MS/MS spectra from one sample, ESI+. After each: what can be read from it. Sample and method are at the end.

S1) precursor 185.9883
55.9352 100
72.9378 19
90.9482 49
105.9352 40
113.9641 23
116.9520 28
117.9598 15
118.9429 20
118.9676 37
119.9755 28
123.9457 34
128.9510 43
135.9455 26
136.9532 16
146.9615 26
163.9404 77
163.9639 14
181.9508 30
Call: Reads as inorganic or metal-containing ion. (p = 0.80). tR 117 s.

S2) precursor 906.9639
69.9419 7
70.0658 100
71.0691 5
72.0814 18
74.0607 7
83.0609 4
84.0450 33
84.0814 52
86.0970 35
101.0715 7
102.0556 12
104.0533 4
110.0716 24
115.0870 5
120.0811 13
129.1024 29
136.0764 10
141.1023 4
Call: Fragments with one fitting formula: 136.0764 C8H10NO+, 120.0811 C8H10N+, 115.0870 C5H11N2O+, 110.0716 C5H8N3+, 102.0556 C4H8NO2+, 101.0715 C4H9N2O+, 86.0970 C5H12N+, 84.0814 C5H10N+, 84.0450 C4H6NO+, 74.0607 C3H8NO+, 72.0814 C4H10N+, 70.0658 C4H8N+. tR 136 s.

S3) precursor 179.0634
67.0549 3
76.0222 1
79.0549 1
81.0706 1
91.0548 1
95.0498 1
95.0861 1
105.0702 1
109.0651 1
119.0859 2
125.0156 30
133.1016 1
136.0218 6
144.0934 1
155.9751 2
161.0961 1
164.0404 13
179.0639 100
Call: Ion formula probably C9H11N2S+. The call may need more than this one scan. tR 140 s.

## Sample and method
Sample origin: Mus musculus
Acquired on: Q Exactive Plus
Preparation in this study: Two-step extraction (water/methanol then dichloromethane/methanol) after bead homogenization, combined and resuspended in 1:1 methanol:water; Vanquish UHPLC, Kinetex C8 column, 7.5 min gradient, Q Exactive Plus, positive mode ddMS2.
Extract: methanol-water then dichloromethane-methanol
Health: influenza
Latitude and longitude as deposited: 35.19 N, 97.44 W
Material: lung tissue
Method: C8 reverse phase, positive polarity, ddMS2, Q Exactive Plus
Treatment: influenza A virus infection
Study: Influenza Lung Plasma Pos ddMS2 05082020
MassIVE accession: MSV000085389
